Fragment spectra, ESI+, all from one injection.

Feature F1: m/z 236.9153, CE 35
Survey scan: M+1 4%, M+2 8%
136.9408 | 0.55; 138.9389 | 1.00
Best ion formula, uncertain: C3H4NaO5P2S+. Estimated probability 0.73. It comes off at 7.1 min.

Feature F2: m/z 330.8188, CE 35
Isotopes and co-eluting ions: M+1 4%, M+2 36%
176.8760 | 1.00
Likely inorganic or metal-containing ion. Estimated probability 0.65. It comes off at 7.1 min.

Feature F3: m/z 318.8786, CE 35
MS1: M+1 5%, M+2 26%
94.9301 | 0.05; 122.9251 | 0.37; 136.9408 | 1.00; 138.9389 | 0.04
Likely inorganic or metal-containing ion. Estimated probability 0.80. It comes off at 7.1 min.

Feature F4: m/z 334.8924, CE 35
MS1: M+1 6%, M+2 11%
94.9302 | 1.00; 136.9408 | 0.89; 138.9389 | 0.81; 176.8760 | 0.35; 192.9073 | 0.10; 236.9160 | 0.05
Likely inorganic or metal-containing ion. Estimated probability 0.80. It comes off at 7.1 min.

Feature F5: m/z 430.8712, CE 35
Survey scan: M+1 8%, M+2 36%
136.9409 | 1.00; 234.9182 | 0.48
Likely inorganic or metal-containing ion. This scan alone may not settle the call. Estimated probability 0.78. It comes off at 7.1 min.

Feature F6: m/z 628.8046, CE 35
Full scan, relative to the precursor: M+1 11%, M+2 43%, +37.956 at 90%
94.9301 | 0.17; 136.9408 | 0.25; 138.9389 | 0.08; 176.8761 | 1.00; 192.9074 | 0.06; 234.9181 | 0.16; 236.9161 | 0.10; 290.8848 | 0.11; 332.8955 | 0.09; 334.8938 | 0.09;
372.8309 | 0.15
Likely inorganic or metal-containing ion. Estimated probability 0.80. It comes off at 7.1 min.

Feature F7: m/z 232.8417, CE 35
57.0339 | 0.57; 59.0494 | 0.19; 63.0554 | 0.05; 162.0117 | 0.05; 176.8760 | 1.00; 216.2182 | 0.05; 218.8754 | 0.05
No formula scored well. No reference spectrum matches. The spectrum may be mixed. It comes off at 7.1 min.

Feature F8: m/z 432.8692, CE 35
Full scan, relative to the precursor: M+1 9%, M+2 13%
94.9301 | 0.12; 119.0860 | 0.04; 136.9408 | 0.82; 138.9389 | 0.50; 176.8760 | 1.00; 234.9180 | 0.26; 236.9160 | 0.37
Likely inorganic or metal-containing ion. Estimated probability 0.80. It comes off at 7.1 min.

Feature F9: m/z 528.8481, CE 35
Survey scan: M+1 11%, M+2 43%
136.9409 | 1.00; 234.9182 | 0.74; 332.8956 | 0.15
Likely inorganic or metal-containing ion. Estimated probability 0.80. It comes off at 7.1 min.

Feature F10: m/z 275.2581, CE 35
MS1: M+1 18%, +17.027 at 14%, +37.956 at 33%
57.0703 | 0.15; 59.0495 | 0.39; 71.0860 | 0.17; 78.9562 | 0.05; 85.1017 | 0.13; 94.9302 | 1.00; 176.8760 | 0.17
C16H35O3+; most likely C16H34O3 as [M+H]+. No structure assigned. Some main peaks are unassigned, so the spectrum may be mixed. It comes off at 7.1 min.

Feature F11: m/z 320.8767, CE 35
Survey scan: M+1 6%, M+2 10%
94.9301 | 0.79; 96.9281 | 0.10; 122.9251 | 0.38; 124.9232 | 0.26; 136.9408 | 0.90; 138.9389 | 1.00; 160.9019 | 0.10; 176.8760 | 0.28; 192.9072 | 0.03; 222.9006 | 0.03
Likely inorganic or metal-containing ion. Estimated probability 0.80. It comes off at 7.1 min.

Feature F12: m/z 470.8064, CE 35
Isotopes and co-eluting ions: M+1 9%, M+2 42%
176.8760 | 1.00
Likely inorganic or metal-containing ion. This scan alone may not settle the call. Estimated probability 0.78. It comes off at 7.1 min.

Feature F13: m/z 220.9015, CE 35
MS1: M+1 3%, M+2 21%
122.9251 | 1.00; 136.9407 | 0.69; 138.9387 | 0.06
Reads as salt cluster ion (CH4O6PK2+). Estimated probability 0.95. It comes off at 7.1 min.

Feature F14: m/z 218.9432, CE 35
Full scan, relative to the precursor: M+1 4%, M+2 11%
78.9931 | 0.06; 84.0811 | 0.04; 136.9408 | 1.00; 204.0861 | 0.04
Likely inorganic or metal-containing ion. Estimated probability 0.65. It comes off at 7.1 min.

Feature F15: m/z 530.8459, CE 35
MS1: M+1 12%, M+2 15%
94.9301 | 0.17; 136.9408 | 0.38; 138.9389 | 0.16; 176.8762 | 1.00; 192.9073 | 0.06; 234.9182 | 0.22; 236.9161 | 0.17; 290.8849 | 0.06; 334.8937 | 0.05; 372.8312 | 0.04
Likely inorganic or metal-containing ion. Estimated probability 0.80. It comes off at 7.1 min.

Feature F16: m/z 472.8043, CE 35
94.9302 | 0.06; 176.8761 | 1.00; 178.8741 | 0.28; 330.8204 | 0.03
Likely inorganic or metal-containing ion. Estimated probability 0.80. The spectrum may be mixed. It comes off at 7.1 min.

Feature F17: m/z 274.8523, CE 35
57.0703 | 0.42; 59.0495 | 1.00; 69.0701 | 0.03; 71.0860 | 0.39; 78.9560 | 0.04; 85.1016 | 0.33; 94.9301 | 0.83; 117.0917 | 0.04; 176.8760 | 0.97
Precursor loses H3PO4 to 176.8760. No formula scored well. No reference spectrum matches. The spectrum may be mixed. It comes off at 7.1 min.

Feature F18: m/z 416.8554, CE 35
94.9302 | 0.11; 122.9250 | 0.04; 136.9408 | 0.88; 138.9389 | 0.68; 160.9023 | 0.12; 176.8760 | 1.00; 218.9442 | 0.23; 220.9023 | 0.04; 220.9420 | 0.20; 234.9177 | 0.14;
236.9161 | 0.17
Likely inorganic or metal-containing ion. Estimated probability 0.80. The spectrum may be mixed. It comes off at 7.1 min.

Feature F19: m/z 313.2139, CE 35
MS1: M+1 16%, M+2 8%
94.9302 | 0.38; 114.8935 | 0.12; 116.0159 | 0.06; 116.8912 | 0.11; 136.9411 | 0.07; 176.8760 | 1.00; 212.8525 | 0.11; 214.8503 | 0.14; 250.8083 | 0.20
Ion formula C16H34KO3+; adduct and structure open. This ion alone may not settle the call. Some main peaks are unassigned, so the spectrum may be mixed. It comes off at 7.1 min.

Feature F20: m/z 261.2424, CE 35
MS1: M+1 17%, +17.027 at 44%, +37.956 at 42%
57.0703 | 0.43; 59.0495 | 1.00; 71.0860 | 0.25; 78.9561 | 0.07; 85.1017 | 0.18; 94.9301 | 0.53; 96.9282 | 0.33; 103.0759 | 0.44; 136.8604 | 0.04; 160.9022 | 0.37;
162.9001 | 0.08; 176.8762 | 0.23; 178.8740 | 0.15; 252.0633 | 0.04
[M+H]+ of C15H32O3; a weak lead is 1-[2-(2-methoxyethoxy)ethoxy]decane, CCCCCCCCCCOCCOCCOC or something close to it. Likely class: Organooxygen compounds. This scan alone may not settle the call. Estimated probability 0.57. It comes off at 7.1 min.
Peak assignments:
  57.0703 C4H9+
  59.0495 C3H7O+
  71.0860 C5H11+
  85.1017 C6H13+
  103.0759 C5H11O2+
Chance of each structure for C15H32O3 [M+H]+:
  1-[2-(2-methoxyethoxy)ethoxy]decane, CCCCCCCCCCOCCOCCOC: 57%
  other: 43%

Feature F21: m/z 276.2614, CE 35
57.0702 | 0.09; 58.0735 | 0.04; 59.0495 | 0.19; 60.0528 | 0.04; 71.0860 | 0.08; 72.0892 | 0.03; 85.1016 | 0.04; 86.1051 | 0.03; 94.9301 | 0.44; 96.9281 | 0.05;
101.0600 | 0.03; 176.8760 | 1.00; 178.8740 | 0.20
Ion formula C16H35O3+; adduct and structure open. What was isolated is the M+1 isotope of that ion. The spectrum may be mixed. It comes off at 7.0 min.

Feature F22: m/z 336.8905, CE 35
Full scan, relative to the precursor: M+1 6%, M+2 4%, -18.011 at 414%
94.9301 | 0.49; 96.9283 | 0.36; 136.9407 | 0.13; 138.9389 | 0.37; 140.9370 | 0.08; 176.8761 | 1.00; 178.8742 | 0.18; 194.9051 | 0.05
Likely inorganic or metal-containing ion. Estimated probability 0.80. It comes off at 7.1 min.

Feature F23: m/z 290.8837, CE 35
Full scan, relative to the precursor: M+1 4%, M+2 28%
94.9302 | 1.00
Likely inorganic or metal-containing ion. This scan alone may not settle the call. Estimated probability 0.78. It comes off at 7.1 min.

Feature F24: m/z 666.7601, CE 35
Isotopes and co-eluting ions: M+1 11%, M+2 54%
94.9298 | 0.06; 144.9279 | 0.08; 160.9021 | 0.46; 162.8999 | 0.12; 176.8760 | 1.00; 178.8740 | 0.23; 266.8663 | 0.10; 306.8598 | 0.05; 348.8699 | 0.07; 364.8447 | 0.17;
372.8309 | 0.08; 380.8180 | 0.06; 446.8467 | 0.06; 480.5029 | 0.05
Likely inorganic or metal-containing ion. Estimated probability 0.80. It comes off at 7.1 min.

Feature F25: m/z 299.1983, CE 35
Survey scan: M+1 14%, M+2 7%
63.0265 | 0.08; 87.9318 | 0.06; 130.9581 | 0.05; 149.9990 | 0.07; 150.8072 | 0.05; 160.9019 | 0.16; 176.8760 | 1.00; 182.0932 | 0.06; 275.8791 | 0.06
Best ion formula, uncertain: C15H32KO3+. This ion alone may not settle the call. Some main peaks are unassigned, so the spectrum may be mixed. It comes off at 7.1 min.

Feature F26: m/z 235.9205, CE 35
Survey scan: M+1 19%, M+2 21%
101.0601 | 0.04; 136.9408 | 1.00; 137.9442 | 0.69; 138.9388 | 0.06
Likely inorganic or metal-containing ion. Estimated probability 0.80. It comes off at 7.1 min.

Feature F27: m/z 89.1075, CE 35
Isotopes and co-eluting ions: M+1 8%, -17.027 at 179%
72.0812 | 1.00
C4H13N2+; most likely C4H12N2 as [M+H]+. No structure assigned. Likely class: Organonitrogen compounds. This scan alone may not settle the call. Estimated probability 0.83. It comes off at 7.1 min.
Peak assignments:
  72.0812 C4H10N+ loss of NH3
Chance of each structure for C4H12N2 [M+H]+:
  Putrescine, NCCCCN: 14%
  1,1-Dimethylethylenediamine, CN(C)CCN: 4%
  N-Ethylethylenediamine, CCNCCN: 4%
  N'-methylpropane-1,3-diamine, CNCCCN: 3%
  other: 75%

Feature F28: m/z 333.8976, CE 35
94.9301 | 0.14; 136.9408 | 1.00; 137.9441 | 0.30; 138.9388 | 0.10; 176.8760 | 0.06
Likely inorganic or metal-containing ion. Estimated probability 0.80. It comes off at 7.1 min.

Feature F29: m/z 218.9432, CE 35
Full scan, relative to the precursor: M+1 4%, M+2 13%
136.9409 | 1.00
Reads as salt cluster ion (C2H6O6PNaK+). Estimated probability 0.97. It comes off at 7.1 min.

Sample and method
Organism or sample type: Vibrio cholerae
Mass spectrometer: Thermo Fusion Orbitrap
Method: hilic pos
Material: bacterial cells
Strain: N16961 background
Run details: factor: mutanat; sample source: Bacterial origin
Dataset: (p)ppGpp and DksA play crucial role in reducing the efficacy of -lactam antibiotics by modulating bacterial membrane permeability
